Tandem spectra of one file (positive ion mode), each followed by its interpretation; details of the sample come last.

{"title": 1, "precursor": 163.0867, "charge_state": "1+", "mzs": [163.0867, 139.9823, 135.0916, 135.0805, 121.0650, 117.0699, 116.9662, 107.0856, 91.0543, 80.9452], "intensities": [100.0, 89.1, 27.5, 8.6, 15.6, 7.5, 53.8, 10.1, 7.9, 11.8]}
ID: Tentative composition C9H11N2O+. tR 2.9 min.

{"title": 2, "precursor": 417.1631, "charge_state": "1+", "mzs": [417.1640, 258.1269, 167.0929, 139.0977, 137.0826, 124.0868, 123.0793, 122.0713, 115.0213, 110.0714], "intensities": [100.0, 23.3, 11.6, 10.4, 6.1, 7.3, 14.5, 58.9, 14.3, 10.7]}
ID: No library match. Formula: undetermined. By mass alone: 167.0929 C7H11N4O+, 139.0977 C6H11N4+, 137.0826 C6H9N4+, 124.0868 C6H10N3+, 122.0713 C6H8N3+, 110.0714 C5H8N3+. Commonly read as 110.0714 (histidine immonium), though other structures fit. tR 3.0 min.

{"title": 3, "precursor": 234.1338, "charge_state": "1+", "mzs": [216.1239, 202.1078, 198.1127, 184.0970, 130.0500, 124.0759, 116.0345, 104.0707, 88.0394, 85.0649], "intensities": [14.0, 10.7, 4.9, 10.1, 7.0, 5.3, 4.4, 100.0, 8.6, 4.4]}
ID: Tentatively Methyl pantothenate, COC(=O)CCNC(=O)C(O)C(C)(C)CO (C10H19NO5, [M+H]+). Likely class: Carboxylic acids and derivatives. tR 3.1 min.
Peak assignments: 85.0649 C5H9O+; 88.0394 C3H6NO2+; 104.0707 C4H10NO2+; 116.0345 C4H6NO3+; 124.0759 C7H10NO+; 130.0500 C5H8NO3+; 184.0970 C9H14NO3+ loss of CH6O2; 198.1127 C10H16NO3+ loss of 2 H2O; 202.1078 C9H16NO4+ loss of CH4O; 216.1239 C10H18NO4+ loss of H2O
Chance of each structure for C10H19NO5 [M+H]+: Methyl pantothenate, COC(=O)CCNC(=O)C(O)C(C)(C)CO (0.64); not listed (0.36)

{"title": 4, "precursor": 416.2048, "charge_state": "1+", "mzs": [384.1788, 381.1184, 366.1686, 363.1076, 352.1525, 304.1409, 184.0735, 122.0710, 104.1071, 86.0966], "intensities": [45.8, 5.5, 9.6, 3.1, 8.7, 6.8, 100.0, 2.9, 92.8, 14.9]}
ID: Tentative composition C16H35NO9P+. tR 3.2 min.
Peak assignments: 86.0966 C5H12N+; 104.1071 C5H14NO+; 184.0735 C5H15NO4P+; 352.1525 C14H27NO7P+ loss of C2H8O2; 366.1686 C15H29NO7P+ loss of CH6O2; 384.1788 C15H31NO8P+ loss of CH4O

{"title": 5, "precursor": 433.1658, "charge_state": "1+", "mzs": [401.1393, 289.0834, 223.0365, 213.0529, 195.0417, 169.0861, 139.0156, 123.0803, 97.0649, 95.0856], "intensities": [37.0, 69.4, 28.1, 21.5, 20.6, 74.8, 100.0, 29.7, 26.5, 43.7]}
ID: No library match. Formula: undetermined. Losses from the precursor: CH4O to 401.1393. By mass alone: 123.0803 C8H11O+, 97.0649 C6H9O+, 95.0856 C7H11+. tR 3.2 min.

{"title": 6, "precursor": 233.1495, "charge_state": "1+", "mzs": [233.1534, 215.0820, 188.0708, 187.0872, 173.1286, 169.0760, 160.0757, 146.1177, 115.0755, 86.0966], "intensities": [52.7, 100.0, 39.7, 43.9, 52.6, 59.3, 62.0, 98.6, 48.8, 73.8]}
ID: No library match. Formula: undetermined. Losses from the precursor: C2H4O2 to 173.1286. By mass alone: 173.1286 C8H17N2O2+, 146.1177 C7H16NO2+, 115.0755 C6H11O2+, 86.0966 C5H12N+. Commonly read as 86.0966 (leucine or isoleucine immonium), though other structures fit. tR 3.2 min.

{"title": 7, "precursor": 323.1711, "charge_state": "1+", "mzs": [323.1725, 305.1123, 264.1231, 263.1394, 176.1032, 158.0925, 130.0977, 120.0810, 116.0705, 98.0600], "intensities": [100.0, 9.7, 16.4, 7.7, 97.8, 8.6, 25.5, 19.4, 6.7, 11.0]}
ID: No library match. Tentative formulas, best first: C15H23N4O4+ (score 0.18, explains 64%). By mass alone: 158.0925 C6H12N3O2+, 130.0977 C5H12N3O+, 120.0810 C8H10N+, 116.0705 C5H10NO2+, 98.0600 C5H8NO+. Commonly read as 120.0810 (phenylalanine immonium), though other structures fit. tR 3.4 min.

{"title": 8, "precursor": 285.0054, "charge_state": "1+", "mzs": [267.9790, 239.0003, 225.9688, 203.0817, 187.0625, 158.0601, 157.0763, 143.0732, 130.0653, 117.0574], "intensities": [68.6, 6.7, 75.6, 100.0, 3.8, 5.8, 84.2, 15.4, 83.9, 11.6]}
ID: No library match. Formula: undetermined. Losses from the precursor: NH3 to 267.9790. tR 3.4 min.

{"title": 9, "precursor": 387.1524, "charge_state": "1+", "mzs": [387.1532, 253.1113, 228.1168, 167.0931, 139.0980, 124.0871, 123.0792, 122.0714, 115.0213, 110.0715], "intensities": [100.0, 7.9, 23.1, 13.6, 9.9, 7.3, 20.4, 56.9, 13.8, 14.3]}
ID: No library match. Tentative formulas, best first: C16H27N4O3S2+ (score 0.08, explains 100%). By mass alone: 167.0931 C7H11N4O+, 139.0980 C6H11N4+, 124.0871 C6H10N3+, 122.0714 C6H8N3+, 110.0715 C5H8N3+. Commonly read as 110.0715 (histidine immonium), though other structures fit. tR 3.5 min.

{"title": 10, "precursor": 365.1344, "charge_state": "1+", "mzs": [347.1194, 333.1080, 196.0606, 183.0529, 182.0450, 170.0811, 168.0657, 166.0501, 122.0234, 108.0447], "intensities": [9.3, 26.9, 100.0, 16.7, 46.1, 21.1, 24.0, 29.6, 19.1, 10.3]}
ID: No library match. Tentative formulas, best first: C17H21N2O7+ (score 0.75, explains 87%). Top candidate: [M+H]+ of C17H20N2O7. Under C17H21N2O7+: fragments: 333.1080 C16H17N2O6+, 196.0606 C9H10NO4+, 182.0450 C8H8NO4+, 170.0811 C8H12NO3+, 168.0657 C8H10NO3+, 166.0501 C8H8NO3+, 122.0234 C6H4NO2+, 108.0447 C6H6NO+. Losses from the precursor: CH4O to 333.1080. tR 3.5 min.

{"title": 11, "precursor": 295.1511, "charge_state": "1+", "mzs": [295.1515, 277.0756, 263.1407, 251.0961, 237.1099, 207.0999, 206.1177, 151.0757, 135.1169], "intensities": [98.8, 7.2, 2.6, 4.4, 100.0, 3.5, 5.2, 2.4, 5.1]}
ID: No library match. Tentative formulas, best first: C12H27N2O2S2+ (score 0.11, explains 53%). By mass alone: 135.1169 C10H15+. tR 3.6 min.

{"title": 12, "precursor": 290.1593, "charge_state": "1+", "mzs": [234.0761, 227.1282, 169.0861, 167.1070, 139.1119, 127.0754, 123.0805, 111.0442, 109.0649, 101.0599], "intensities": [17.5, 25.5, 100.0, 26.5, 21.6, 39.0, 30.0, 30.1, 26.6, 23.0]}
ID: C13H24NO6+; most likely C13H20O6 as [M+NH4]+. No structure assigned. tR 3.6 min.
Peak assignments: 101.0599 C5H9O2+; 109.0649 C7H9O+; 111.0442 C6H7O2+; 123.0805 C8H11O+; 127.0754 C7H11O2+; 139.1119 C9H15O+; 167.1070 C10H15O2+; 169.0861 C9H13O3+; 227.1282 C12H19O4+ loss of CH5NO2
Chance of each structure for C13H20O6 [M+NH4]+: 6,8-dioxotridecanedioic acid, O=C(O)CCCCC(=O)CC(=O)CCCCC(=O)O (0.05); CCC1CC(=O)OC(C)CC(=O)OC(C)CC(=O)O1 (0.03); CC(C)(CC(=O)CC(=O)CC(C)(C)C(=O)O)C(=O)O (in silico) (0.03); not listed (0.89)

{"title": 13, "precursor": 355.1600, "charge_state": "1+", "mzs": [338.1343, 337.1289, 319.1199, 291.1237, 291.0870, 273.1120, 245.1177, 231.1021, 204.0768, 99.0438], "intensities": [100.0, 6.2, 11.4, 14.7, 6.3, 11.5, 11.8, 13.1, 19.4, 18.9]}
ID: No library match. Tentative formulas, best first: C13H25F2N4O3S+ (score 0.08, explains 65%). Losses from the precursor: NH3 to 338.1343. By mass alone: 99.0438 C5H7O2+. tR 3.7 min.

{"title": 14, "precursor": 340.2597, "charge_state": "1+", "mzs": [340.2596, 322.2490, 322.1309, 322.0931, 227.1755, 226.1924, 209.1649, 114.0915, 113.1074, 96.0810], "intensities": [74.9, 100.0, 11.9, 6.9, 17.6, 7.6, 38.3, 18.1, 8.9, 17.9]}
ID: Tentatively O=C1CCCCCNC(=O)CCCCCNC(=O)CCCCCN1 (C18H33N3O3, [M+H]+). Likely class: Lactams. tR 3.7 min.
Peak assignments: 96.0810 C6H10N+; 113.1074 C6H13N2+; 114.0915 C6H12NO+; 209.1649 C12H21N2O+; 226.1924 C12H24N3O+; 227.1755 C12H23N2O2+; 322.2490 C18H32N3O2+ loss of H2O; 340.2596 precursor
Chance of each structure: O=C1CCCCCNC(=O)CCCCCNC(=O)CCCCCN1 as [M+H]+ (0.67); 6-[6-(6-aminohexanoylamino)hexanoylamino]hexanoic acid, NCCCCCC(=O)NCCCCCC(=O)NCCCCCC(=O)O as [M+H-H2O]+ (0.03); not listed (0.30)

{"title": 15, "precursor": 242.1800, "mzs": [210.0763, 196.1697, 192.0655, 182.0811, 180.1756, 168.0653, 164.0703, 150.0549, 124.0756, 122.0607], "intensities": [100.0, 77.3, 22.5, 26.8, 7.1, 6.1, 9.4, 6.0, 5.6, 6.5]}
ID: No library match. Formula: undetermined. tR 3.7 min.

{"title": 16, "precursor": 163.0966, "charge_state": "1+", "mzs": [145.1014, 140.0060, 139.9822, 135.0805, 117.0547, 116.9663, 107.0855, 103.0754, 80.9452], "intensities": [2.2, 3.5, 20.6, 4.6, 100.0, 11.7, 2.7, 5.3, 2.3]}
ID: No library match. Tentative formulas, best first: C7H15O4+ (score 0.47, explains 39%). Losses from the precursor: C2H6O to 117.0547. By mass alone: 117.0547 C5H9O3+, 103.0754 C5H11O2+. tR 3.8 min.

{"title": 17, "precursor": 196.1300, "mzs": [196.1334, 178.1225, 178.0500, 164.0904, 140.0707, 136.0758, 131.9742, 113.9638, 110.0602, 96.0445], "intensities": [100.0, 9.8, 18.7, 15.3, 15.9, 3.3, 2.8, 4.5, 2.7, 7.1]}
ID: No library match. Formula: undetermined. By mass alone: 136.0758 C8H10NO+. Commonly read as 136.0758 (tyrosine immonium), though other structures fit. tR 3.8 min.

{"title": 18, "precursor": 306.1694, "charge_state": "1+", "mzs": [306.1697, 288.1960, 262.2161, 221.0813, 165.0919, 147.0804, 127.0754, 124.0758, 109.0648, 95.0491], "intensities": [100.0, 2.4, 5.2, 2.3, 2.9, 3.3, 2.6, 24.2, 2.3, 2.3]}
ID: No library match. Tentative formulas, best first: C17H24NO4+ (score 0.63, explains 67%). Top candidate: [M+H]+ of C17H23NO4. Under C17H24NO4+: assigned ions: 221.0813 C12H13O4+, 165.0919 C10H13O2+, 147.0804 C10H11O+, 127.0754 C7H11O2+, 124.0758 C7H10NO+, 109.0648 C7H9O+, 95.0491 C6H7O+. tR 3.9 min.

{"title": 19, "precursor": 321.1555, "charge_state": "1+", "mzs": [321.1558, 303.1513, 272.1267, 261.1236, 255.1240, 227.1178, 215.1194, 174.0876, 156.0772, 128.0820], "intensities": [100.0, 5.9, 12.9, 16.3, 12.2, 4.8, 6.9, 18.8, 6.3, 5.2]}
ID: C15H21N4O4+; most likely C15H20N4O4 as [M+H]+. No structure assigned. Likely class: Carboxylic acids and derivatives. A better scan would help confirm this. tR 4.0 min.
Peak assignments: 128.0820 C5H10N3O+; 156.0772 C6H10N3O2+; 174.0876 C6H12N3O3+; 227.1178 C14H15N2O+ loss of CH6N2O3; 255.1240 C14H15N4O+ loss of CH6O3; 261.1236 C14H17N2O3+ loss of CH4N2O; 272.1267 C14H16N4O2+•; 321.1558 precursor
Chance of each structure for C15H20N4O4 [M+H]+: NC(N)=NCCCC(=O)C(=O)NC(Cc1ccccc1)C(=O)O (in silico) (0.15); not listed (0.85)

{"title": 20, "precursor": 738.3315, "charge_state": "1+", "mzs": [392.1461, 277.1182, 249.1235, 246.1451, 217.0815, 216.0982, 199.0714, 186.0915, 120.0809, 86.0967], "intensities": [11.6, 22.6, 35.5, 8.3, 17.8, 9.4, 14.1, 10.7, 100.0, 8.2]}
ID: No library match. Formula: undetermined. By mass alone: 120.0809 C8H10N+, 86.0967 C5H12N+. Commonly read as 120.0809 (phenylalanine immonium), though other structures fit. tR 4.0 min.

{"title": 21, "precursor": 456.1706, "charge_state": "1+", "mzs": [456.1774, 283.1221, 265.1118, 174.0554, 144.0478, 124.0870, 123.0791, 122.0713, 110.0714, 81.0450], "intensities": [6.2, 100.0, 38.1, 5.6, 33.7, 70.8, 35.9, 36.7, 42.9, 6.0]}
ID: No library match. Tentative formulas, best first: C22H26N5O4S+ (score 0.44, explains 92%). By mass alone: 124.0870 C6H10N3+, 122.0713 C6H8N3+, 110.0714 C5H8N3+, 81.0450 C4H5N2+. Commonly read as 110.0714 (histidine immonium), though other structures fit. tR 4.0 min.

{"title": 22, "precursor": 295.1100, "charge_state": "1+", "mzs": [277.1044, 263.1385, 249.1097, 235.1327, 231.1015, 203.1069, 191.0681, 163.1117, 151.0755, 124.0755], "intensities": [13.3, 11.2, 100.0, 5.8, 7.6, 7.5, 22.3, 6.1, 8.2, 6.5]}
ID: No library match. Formula: undetermined. By mass alone: 163.1117 C11H15O+, 151.0755 C9H11O2+, 124.0755 C7H10NO+. tR 4.0 min.

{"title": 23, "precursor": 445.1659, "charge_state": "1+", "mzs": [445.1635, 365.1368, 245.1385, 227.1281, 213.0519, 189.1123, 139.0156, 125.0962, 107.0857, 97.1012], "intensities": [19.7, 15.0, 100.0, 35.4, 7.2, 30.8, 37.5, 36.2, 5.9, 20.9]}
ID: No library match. Tentative formulas, best first: C22H30NaO6S+ (score 0.37, explains 100%). By mass alone: 125.0962 C8H13O+, 107.0857 C8H11+, 97.1012 C7H13+. tR 4.1 min.

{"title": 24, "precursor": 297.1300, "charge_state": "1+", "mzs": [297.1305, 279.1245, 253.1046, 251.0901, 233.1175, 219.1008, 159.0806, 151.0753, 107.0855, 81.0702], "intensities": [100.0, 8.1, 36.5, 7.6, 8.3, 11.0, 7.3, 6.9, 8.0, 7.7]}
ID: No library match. Formula: undetermined. By mass alone: 107.0855 C8H11+, 81.0702 C6H9+. tR 4.1 min.

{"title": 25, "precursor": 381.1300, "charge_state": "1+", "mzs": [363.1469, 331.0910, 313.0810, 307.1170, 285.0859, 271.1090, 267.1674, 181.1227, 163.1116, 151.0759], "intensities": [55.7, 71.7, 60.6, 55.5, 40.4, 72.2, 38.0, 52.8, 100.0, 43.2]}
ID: C17H21N2O8+; most likely C17H20N2O8 as [M+H]+. No structure assigned. A better scan would help confirm this. tR 4.1 min.
Peak assignments: 151.0759 C9H11O2+; 163.1116 C11H15O+; 181.1227 C11H17O2+; 271.1090 C15H15N2O3+; 307.1170 C16H19O6+ loss of CH2N2O2

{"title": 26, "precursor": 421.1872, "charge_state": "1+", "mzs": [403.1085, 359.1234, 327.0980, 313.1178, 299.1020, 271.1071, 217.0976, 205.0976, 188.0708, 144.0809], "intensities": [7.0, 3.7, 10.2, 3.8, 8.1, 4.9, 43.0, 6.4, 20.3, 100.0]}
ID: C23H25N4O4+; most likely C23H24N4O4 as [M+H]+. No structure assigned. tR 4.1 min.
Peak assignments: 144.0809 C10H10N+; 188.0708 C11H10NO2+; 205.0976 C11H13N2O2+; 217.0976 C12H13N2O2+; 271.1071 C15H15N2O3+; 299.1020 C16H15N2O4+
Chance of each structure for C23H24N4O4 [M+H]+: O=C(O)C(Cc1c[nH]c2ccccc12)NCNC(Cc1c[nH]c2ccccc12)C(=O)O (in silico) (0.12); not listed (0.88)

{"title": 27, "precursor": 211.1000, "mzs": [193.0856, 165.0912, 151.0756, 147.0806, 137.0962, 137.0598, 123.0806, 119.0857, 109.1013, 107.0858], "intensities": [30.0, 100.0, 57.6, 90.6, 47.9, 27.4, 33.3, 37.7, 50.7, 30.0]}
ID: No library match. Formula: undetermined. By mass alone: 119.0857 C9H11+, 109.1013 C8H13+, 107.0858 C8H11+. tR 4.2 min.

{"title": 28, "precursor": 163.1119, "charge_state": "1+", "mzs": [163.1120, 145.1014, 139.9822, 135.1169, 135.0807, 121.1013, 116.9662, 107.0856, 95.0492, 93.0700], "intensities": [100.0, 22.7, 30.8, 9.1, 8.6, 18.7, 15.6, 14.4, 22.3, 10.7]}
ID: Ion formula C11H15O+; adduct and structure open. tR 4.2 min.
Peak assignments: 93.0700 C7H9+ loss of C4H6O; 95.0492 C6H7O+ loss of C5H8; 107.0856 C8H11+ loss of C3H4O; 121.1013 C9H13+ loss of C2H2O; 135.0807 C9H11O+ loss of C2H4; 135.1169 C10H15+ loss of CO; 145.1014 C11H13+ loss of H2O; 163.1120 precursor

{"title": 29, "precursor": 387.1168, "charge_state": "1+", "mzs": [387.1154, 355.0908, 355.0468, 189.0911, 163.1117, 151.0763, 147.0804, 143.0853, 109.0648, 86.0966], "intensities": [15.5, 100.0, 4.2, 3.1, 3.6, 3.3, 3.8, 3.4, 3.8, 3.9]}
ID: Tentative composition C17H20N2NaO7+. Another ion of the same compound would help confirm this. tR 4.2 min.
Peak assignments: 355.0908 C16H16N2NaO6+ loss of CH4O; 387.1154 precursor

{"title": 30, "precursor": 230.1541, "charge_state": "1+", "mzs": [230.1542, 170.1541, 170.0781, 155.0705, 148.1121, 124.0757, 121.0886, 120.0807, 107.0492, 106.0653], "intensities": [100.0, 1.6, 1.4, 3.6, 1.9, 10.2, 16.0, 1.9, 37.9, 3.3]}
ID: C15H20NO+; most likely C15H19NO as [M+H]+. No structure assigned. tR 4.3 min.
Peak assignments: 106.0653 C7H8N+; 107.0492 C7H7O+; 120.0807 C8H10N+; 121.0886 C8H11N+•; 124.0757 C7H10NO+; 148.1121 C10H14N+ loss of C5H6O; 230.1542 precursor

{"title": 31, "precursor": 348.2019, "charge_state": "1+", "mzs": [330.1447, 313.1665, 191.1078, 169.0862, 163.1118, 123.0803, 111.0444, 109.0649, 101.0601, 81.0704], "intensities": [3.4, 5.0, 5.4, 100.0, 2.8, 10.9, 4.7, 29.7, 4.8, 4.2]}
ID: C16H30NO7+; most likely C16H26O7 as [M+NH4]+. No structure assigned. tR 4.4 min.
Peak assignments: 81.0704 C6H9+; 101.0601 C5H9O2+; 109.0649 C7H9O+; 111.0444 C6H7O2+; 123.0803 C8H11O+; 169.0862 C9H13O3+; 191.1078 C12H15O2+

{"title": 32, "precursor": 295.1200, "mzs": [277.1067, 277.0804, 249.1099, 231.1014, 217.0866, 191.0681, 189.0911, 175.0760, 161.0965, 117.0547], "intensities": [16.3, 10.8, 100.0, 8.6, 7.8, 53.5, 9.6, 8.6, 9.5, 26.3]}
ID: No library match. Formula: undetermined. By mass alone: 117.0547 C5H9O3+. tR 4.4 min.

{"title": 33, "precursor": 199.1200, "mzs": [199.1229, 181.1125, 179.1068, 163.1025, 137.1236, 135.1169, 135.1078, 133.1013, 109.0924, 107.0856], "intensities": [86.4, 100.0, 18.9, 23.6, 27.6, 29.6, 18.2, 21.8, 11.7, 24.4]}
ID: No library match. Formula: undetermined. By mass alone: 135.1169 C10H15+, 133.1013 C10H13+, 107.0856 C8H11+. tR 4.5 min.

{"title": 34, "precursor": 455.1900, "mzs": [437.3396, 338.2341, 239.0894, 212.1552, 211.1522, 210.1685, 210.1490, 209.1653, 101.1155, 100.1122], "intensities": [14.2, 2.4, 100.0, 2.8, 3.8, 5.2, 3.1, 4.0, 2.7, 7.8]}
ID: Tentatively Lactone G (AA-DEG), O=C1CCCCC(=O)OCCOCCO1 (C10H16O5, [2M+Na]+). Another ion of the same compound would help confirm this. tR 4.6 min.
Peak assignments: 239.0894 C10H16NaO5+

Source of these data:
Organism: Pseudo-nitzschia hasleana
Acquired on: Q-Exactive
Material: culture dissolved organic matter
Extract: unfiltered
Title: Pseudonitzschia Metabolomes
Tags: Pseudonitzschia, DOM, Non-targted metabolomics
